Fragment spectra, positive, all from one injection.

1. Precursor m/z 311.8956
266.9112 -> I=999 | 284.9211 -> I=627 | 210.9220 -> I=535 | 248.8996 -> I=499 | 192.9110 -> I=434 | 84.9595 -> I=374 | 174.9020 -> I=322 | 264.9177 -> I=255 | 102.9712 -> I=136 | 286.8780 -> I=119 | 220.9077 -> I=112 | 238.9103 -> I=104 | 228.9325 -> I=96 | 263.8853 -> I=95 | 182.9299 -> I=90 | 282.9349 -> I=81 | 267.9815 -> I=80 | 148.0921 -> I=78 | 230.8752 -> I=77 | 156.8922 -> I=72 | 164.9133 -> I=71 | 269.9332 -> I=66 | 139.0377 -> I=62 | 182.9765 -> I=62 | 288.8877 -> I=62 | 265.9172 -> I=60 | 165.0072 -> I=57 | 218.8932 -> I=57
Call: Reads as inorganic or metal-containing ion. (p = 0.80). Retention 610 s.

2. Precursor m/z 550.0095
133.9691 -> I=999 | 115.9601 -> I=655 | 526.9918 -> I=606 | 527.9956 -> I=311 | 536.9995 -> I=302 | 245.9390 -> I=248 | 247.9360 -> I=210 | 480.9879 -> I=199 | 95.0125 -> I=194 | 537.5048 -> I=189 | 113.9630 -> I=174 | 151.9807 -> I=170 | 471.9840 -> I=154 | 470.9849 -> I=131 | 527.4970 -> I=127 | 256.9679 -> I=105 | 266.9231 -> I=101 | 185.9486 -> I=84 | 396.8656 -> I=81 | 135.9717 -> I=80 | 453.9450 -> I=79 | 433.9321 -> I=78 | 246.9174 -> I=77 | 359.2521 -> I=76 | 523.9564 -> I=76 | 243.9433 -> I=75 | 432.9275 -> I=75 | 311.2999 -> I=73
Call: Reads as inorganic or metal-containing ion. (p = 0.65). Retention 611 s.

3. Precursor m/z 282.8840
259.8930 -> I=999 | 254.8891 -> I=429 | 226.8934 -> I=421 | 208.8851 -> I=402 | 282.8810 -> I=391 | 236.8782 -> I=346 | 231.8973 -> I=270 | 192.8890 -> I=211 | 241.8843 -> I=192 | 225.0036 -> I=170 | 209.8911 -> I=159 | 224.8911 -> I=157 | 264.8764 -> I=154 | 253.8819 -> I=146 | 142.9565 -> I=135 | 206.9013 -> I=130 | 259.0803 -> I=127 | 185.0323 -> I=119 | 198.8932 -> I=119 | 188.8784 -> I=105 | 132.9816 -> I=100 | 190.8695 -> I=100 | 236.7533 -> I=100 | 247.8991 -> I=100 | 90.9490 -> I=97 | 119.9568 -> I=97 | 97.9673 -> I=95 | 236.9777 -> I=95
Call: Reads as inorganic or metal-containing ion. (p = 0.65). Retention 615 s.

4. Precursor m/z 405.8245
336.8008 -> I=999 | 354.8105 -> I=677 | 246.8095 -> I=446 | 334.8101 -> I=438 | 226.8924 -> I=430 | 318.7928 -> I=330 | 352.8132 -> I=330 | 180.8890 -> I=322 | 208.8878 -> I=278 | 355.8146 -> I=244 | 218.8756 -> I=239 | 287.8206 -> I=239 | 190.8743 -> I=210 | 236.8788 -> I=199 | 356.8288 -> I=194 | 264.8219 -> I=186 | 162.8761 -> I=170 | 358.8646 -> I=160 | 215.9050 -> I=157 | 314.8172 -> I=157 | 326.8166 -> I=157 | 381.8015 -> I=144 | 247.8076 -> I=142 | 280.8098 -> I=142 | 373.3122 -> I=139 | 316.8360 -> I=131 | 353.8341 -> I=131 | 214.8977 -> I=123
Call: Reads as inorganic or metal-containing ion. (p = 0.65). Retention 620 s.

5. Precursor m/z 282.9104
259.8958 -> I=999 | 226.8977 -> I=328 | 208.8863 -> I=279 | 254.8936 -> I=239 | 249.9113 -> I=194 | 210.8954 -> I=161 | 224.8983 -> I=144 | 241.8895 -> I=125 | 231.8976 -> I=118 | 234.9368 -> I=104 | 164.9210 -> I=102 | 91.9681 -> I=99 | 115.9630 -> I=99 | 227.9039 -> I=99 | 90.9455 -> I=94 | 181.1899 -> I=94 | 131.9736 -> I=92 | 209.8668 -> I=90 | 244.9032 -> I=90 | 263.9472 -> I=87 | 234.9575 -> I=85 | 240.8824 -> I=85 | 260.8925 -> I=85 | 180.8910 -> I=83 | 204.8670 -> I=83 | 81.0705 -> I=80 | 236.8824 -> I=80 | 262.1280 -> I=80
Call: Reads as inorganic or metal-containing ion. (p = 0.65). Retention 609 s.

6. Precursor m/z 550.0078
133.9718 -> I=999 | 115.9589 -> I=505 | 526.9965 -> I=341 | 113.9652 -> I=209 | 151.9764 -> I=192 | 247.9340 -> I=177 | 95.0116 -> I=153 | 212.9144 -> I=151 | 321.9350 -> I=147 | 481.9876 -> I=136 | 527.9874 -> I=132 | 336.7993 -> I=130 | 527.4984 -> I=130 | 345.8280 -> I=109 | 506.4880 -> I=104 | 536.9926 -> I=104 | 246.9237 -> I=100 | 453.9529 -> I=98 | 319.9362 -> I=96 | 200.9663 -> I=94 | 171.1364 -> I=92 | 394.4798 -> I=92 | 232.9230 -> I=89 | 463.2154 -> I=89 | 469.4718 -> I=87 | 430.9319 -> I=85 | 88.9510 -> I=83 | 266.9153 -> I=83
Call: Reads as inorganic or metal-containing ion. (p = 0.65). Retention 636 s.

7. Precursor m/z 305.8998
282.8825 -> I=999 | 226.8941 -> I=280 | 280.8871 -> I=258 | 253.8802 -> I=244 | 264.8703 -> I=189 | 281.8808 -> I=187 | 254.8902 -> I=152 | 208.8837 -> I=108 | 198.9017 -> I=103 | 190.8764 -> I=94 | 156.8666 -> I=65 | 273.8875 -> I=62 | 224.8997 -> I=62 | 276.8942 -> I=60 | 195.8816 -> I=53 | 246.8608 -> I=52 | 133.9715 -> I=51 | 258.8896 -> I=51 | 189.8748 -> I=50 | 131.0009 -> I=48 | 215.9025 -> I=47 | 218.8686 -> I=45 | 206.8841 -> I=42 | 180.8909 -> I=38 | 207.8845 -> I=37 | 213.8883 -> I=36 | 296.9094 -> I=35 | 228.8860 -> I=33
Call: Reads as inorganic or metal-containing ion. (p = 0.80). Retention 614 s.

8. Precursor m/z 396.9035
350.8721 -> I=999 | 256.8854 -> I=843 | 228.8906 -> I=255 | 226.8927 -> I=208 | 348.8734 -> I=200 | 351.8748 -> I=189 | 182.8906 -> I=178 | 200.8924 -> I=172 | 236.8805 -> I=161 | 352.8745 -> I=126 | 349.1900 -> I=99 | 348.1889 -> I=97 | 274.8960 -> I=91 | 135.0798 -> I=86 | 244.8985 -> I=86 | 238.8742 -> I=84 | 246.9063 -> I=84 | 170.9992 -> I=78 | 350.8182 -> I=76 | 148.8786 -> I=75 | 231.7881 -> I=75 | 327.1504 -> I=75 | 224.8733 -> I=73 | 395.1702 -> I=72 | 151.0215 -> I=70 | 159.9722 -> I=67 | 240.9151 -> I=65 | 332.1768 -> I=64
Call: Reads as inorganic or metal-containing ion. (p = 0.65). Retention 623 s.

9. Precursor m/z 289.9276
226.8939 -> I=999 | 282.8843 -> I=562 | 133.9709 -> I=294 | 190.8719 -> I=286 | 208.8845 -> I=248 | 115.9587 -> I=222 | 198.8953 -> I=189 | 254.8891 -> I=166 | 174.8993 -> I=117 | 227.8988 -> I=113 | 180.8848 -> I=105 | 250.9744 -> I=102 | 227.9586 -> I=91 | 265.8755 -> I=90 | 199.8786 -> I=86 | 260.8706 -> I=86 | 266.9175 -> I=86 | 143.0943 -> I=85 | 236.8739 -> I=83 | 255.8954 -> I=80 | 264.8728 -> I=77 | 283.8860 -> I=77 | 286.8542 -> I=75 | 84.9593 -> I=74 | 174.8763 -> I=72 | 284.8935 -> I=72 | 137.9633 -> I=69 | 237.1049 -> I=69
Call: Reads as inorganic or metal-containing ion. (p = 0.65). Retention 613 s.

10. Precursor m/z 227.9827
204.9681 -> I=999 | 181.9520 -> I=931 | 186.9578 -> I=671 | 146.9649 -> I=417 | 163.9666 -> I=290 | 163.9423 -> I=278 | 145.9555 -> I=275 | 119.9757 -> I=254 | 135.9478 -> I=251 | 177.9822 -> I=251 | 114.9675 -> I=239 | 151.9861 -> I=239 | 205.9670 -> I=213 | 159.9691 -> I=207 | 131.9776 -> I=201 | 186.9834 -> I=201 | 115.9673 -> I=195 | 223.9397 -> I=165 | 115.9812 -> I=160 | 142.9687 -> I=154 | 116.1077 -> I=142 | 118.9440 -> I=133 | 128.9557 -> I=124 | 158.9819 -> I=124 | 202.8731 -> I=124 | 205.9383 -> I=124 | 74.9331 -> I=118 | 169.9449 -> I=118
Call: Reads as inorganic or metal-containing ion. (p = 0.65). Retention 636 s.

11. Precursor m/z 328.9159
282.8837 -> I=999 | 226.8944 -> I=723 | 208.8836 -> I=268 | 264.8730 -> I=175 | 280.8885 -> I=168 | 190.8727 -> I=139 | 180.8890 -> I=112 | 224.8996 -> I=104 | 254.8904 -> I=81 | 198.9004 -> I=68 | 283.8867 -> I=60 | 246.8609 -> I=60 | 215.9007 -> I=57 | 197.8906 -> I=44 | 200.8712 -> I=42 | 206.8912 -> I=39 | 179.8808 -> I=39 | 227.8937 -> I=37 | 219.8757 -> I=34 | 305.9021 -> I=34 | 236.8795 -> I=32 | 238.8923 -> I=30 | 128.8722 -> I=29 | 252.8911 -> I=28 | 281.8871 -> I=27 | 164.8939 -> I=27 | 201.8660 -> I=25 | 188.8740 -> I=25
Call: Reads as inorganic or metal-containing ion. (p = 0.80). Retention 615 s.

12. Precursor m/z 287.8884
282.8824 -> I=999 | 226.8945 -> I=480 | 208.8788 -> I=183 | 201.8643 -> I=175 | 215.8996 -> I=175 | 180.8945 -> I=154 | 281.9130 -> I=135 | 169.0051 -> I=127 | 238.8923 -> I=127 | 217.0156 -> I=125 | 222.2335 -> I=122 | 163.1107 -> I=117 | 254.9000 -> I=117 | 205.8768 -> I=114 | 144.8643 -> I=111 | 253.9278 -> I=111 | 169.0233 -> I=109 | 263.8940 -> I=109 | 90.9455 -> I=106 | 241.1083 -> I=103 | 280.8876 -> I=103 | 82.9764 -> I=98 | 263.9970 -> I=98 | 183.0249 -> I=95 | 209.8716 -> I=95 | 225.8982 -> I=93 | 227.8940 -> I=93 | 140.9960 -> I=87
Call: Reads as inorganic or metal-containing ion. (p = 0.65). Retention 636 s.

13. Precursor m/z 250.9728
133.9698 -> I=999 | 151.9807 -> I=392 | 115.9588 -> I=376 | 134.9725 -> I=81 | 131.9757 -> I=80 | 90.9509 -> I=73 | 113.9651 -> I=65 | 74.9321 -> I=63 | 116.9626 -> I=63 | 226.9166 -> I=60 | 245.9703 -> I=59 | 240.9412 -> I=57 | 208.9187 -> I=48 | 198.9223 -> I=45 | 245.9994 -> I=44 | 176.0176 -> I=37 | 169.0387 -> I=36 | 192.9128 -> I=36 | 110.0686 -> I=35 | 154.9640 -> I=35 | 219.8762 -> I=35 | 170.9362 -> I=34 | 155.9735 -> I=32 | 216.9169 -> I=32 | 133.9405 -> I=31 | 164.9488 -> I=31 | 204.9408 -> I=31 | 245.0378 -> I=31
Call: Reads as inorganic or metal-containing ion. (p = 0.80). Retention 623 s.

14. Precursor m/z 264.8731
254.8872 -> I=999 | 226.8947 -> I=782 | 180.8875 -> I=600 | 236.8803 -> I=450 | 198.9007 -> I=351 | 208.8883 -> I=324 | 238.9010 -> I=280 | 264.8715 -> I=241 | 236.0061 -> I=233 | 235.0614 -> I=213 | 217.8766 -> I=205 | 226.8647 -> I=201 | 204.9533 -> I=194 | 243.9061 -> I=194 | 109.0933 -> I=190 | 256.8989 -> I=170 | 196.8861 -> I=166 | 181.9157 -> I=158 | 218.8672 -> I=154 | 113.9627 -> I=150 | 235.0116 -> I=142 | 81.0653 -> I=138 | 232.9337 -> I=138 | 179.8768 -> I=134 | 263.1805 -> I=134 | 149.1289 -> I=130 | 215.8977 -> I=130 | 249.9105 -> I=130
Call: Reads as inorganic or metal-containing ion. (p = 0.65). Retention 620 s.

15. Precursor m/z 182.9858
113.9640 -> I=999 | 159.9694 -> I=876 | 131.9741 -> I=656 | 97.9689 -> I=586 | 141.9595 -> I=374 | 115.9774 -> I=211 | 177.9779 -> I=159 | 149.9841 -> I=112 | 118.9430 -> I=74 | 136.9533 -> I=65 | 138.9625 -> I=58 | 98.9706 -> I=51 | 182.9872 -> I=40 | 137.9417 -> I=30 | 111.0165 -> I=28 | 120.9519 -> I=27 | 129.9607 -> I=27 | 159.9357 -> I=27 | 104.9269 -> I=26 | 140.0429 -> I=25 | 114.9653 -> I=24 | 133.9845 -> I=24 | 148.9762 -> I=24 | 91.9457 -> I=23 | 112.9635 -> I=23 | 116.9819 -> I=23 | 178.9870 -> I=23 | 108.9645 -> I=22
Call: Reads as inorganic or metal-containing ion. (p = 0.80). Retention 615 s.

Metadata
Sample origin: Homo sapiens
Mass spectrometer: maXis
Material: feces (swab extract)
Extract: 90% ethanol
Title: AMG 500 09202016
